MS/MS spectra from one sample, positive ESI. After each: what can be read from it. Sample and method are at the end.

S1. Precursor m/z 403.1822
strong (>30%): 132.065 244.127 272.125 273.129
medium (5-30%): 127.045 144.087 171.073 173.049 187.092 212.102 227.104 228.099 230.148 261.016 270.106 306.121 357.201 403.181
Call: Low-mass fragments fit 132.065 C5H10NO3+. Elutes at 126 s.

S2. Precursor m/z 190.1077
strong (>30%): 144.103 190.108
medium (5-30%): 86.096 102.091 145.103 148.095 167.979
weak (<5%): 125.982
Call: Composition C8H16NO4+; not identified further. This scan alone may not settle the call. Elutes at 62 s.

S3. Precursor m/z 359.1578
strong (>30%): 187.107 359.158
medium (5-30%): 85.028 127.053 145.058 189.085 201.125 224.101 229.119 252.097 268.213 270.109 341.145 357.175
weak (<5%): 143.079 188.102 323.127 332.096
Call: Neutral losses: H2O to 341.145. Low-mass fragments fit 85.028 C4H5O2+. Elutes at 50 s.

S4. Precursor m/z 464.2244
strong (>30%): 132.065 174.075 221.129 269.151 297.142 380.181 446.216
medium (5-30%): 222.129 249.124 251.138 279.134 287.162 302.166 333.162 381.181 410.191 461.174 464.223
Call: Likely formula C19H33N3O10 ([M+H]+, ion C19H34N3O10+). Elutes at 139 s.
Peak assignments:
- 132.065 = C5H10NO3+
- 174.075 = C7H12NO4+
- 251.138 = C13H19N2O3+
- 269.151 = C16H19N3O+•
- 287.162 = C16H21N3O2+•
- 380.181 = C18H26N3O6+ loss of CH8O4
- 410.191 = C19H28N3O7+ loss of 3 H2O
- 464.223 = C19H34N3O10+ precursor
Ranked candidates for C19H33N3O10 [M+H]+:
- CCC(C)C(NC(=O)CNCC(=O)C(O)C(O)C(O)CO)C(=O)N1CC(O)CC1C(=O)O (in silico) 0.05
- CC(C)CC(NC(=O)CNCC(=O)C(O)C(O)C(O)CO)C(=O)N1CC(O)CC1C(=O)O (in silico) 0.05
- other 0.90

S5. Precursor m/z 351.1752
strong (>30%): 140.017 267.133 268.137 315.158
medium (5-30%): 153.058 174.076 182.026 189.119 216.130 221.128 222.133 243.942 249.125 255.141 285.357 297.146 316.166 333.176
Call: Best ion formula, uncertain: C14H27N2O8+. This scan alone may not settle the call. Elutes at 123 s.

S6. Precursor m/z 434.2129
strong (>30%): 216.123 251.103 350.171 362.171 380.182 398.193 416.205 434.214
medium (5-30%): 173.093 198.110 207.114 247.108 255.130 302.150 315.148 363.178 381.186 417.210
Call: Likely formula C18H31N3O9 ([M+H]+, ion C18H32N3O9+). Elutes at 134 s.
Peak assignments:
- 216.123 = C10H18NO4+
- 302.150 = C16H20N3O3+
- 350.171 = C17H24N3O5+ loss of CH8O4
- 362.171 = C18H24N3O5+ loss of H8O4
- 363.178 = C18H25N3O5+•
- 380.182 = C18H26N3O6+ loss of 3 H2O
- 398.193 = C18H28N3O7+ loss of 2 H2O
- 434.214 = C18H32N3O9+ precursor
Ranked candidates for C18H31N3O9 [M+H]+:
- CC(C)C(NCC(=O)C(O)C(O)C(O)CO)C(=O)NCC(=O)N1CCCC1C(=O)O (in silico) 0.15
- other 0.85

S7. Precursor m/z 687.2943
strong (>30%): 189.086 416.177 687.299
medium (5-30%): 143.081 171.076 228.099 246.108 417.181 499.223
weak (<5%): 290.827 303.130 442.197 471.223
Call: Low-mass fragments fit 171.076 C7H11N2O3+, 143.081 C6H11N2O2+. Elutes at 130 s.

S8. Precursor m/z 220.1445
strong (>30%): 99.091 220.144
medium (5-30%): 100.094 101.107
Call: Ranked ion formulas (unconfirmed): C12H18N3O+ (39% of fragment height). Low-mass fragments fit 101.107 C5H13N2+, 99.091 C5H11N2+. Elutes at 133 s.

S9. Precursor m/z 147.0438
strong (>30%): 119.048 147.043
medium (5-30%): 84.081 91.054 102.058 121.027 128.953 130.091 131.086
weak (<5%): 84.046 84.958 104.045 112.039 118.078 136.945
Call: Neutral losses: CO to 119.048. Low-mass fragments fit 91.054 C7H7+, 84.081 C5H10N+. Often a marker: 91.054 (benzyl or tropylium), 84.081 (lysine or pipecolate immonium); isomers are possible. Elutes at 38 s.

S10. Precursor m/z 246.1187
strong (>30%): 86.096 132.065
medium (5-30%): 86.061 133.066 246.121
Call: Not annotated. Elutes at 59 s.

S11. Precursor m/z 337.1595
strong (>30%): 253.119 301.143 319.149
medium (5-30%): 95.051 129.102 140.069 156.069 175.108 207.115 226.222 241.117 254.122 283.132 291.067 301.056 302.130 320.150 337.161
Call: Best ion formula, uncertain: C13H25N2O8+. This scan alone may not settle the call. Elutes at 45 s.

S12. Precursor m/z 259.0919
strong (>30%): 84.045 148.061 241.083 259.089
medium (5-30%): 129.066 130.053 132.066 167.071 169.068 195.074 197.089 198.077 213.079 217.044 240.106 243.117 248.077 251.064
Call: Low-mass fragments fit 132.066 C5H10NO3+, 84.045 C4H6NO+. Often a marker: 84.045 (glutamate or glutamine fragment); isomers are possible. Elutes at 41 s.

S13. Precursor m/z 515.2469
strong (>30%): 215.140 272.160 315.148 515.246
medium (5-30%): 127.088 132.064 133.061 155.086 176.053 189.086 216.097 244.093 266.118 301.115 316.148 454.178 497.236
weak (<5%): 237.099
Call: Best ion formula, uncertain: C21H35N6O9+. This ion alone may not settle the call. Elutes at 140 s.
Peak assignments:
- 133.061 = C4H9N2O3+
- 155.086 = C12H11+
- 189.086 = C7H13N2O4+
- 215.140 = C10H19N2O3+
- 216.097 = C8H14N3O4+
- 266.118 = C17H16NO2+
- 272.160 = C12H22N3O4+
- 301.115 = C13H19NO7+•
- 454.178 = C18H26N6O8+•
- 497.236 = C21H33N6O8+ loss of H2O
- 515.246 = C21H35N6O9+ precursor

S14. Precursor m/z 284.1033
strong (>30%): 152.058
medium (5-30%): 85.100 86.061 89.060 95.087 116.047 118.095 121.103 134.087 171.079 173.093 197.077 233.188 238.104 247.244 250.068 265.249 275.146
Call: Ranked ion formulas (unconfirmed): C15H14N3O3+ (28% of fragment height). Low-mass fragments fit 89.060 C4H9O2+. Elutes at 58 s.

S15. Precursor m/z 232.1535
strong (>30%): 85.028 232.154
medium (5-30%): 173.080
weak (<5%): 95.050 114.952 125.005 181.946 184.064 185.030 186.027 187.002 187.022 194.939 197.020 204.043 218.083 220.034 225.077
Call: Best ion formula, uncertain: C11H22NO4+. Elutes at 124 s.
Peak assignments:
- 85.028 = C4H5O2+
- 173.080 = C8H13O4+ loss of C3H9N
- 232.154 = C11H22NO4+ precursor

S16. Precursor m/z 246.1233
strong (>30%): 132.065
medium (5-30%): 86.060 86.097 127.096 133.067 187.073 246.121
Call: Low-mass fragments fit 86.097 C5H12N+, 86.060 C4H8NO+. Often a marker: 86.097 (leucine or isoleucine immonium); isomers are possible. Elutes at 60 s.

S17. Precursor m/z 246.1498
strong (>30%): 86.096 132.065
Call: Low-mass fragments fit 86.096 C5H12N+. Often a marker: 86.096 (leucine or isoleucine immonium); isomers are possible. Elutes at 91 s.

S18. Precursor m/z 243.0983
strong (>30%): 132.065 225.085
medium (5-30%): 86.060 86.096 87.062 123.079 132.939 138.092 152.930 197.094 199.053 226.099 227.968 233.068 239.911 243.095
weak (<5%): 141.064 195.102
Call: Best ion formula, uncertain: C10H15N2O5+. Class: Carboxylic acids and derivatives. Elutes at 52 s.
Peak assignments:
- 86.060 = C4H8NO+
- 86.096 = C5H12N+
- 132.065 = C5H10NO3+
- 225.085 = C10H13N2O4+ loss of H2O
- 243.095 = C10H15N2O5+ precursor

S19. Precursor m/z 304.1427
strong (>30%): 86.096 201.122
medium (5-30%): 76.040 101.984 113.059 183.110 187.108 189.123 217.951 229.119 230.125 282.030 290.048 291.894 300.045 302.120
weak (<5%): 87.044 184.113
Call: Low-mass fragments fit 86.096 C5H12N+, 76.040 C2H6NO2+. Often a marker: 86.096 (leucine or isoleucine immonium); isomers are possible. Elutes at 112 s.

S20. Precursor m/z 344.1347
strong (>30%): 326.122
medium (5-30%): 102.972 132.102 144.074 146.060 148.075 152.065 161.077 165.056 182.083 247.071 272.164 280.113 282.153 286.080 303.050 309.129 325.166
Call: Best ion formula, uncertain: C15H22NO8+. This scan alone may not settle the call. Elutes at 41 s.

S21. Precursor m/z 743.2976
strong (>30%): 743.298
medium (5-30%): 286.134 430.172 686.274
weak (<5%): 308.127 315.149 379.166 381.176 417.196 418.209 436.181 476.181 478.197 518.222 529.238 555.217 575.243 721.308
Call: Likely formula C31H44N8O12 ([M+Na]+, ion C31H44N8NaO12+). This ion alone may not settle the call. Elutes at 141 s.

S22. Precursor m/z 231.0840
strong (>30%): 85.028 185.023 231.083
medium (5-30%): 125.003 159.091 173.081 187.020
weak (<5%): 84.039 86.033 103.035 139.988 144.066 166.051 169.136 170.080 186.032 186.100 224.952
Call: Low-mass fragments fit 159.091 C10H11N2+, 85.028 C4H5O2+. Often a marker: 159.091 (tryptophan immonium); isomers are possible. Elutes at 127 s.

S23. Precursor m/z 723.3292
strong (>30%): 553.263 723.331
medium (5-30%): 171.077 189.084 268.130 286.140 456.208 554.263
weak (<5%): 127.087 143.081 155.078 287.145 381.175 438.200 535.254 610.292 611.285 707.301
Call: Best ion formula, uncertain: C31H47N8O12+. Elutes at 134 s.
Peak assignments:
- 127.087 = C6H11N2O+
- 143.081 = C6H11N2O2+
- 171.077 = C7H11N2O3+
- 554.263 = C21H40N5O12+
- 707.301 = C30H43N8O12+ loss of CH4
- 723.331 = C31H47N8O12+ precursor
Ranked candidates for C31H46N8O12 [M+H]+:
- O=C(O)CNC(=O)C1CC(O)CN1C(=O)C1CCCN1C(=O)CNC(=O)C1CC(O)CN1C(=O)C1CCCN1C(=O)CNC(=O)C1CC(O)CN1 (in silico) 0.11
- other 0.89

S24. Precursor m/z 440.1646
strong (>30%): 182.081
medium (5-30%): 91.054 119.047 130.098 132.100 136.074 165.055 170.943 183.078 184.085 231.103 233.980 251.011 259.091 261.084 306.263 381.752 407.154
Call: [M+H]+ of C19H25N3O9; a weak lead is Glu-Glu-Tyr, NC(CCC(=O)O)C(=O)NC(CCC(=O)O)C(=O)NC(Cc1ccc(O)cc1)C(=O)O or something close to it. This scan alone may not settle the call. Elutes at 40 s.
Peak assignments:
- 91.054 = C7H7+
- 119.047 = C6H5N3+•
- 182.081 = C9H12NO3+
- 183.078 = C11H9N3+•
- 231.103 = C17H13N+•
- 261.084 = C10H15NO7+•
Ranked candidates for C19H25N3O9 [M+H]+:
- Glu-Glu-Tyr, NC(CCC(=O)O)C(=O)NC(CCC(=O)O)C(=O)NC(Cc1ccc(O)cc1)C(=O)O 0.34
- Glu-Tyr-Glu, NC(CCC(=O)O)C(=O)NC(Cc1ccc(O)cc1)C(=O)NC(CCC(=O)O)C(=O)O 0.03
- other 0.63

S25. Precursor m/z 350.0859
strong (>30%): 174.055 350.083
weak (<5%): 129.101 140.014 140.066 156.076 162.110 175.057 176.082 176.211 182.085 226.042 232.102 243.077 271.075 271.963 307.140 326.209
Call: [M+Na]+ of C14H17NO8; a weak lead is Acetaminophen glucuronide, CC(=O)Nc1ccc(OC2OC(C(=O)O)C(O)C(O)C2O)cc1 or something close to it. This scan alone may not settle the call. Elutes at 81 s.
Peak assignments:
- 174.055 = C10H8NO2+
- 350.083 = C14H17NNaO8+ precursor
Ranked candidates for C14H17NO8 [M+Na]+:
- Acetaminophen glucuronide, CC(=O)Nc1ccc(OC2OC(C(=O)O)C(O)C(O)C2O)cc1 0.69
- CC(=O)Nc1ccccc1OC1OC(C(=O)O)C(O)C(O)C1O 0.03
- CC(=O)Nc1cccc(OC2OC(C(=O)O)C(O)C(O)C2O)c1 (in silico) 0.03
- other 0.25

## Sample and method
Sample origin: Homo sapiens
Instrument: maXis
Study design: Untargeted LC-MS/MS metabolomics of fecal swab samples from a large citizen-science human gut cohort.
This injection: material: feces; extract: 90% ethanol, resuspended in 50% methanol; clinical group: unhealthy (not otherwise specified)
Project: AmericanGut3K dataset
Tags: Fecal
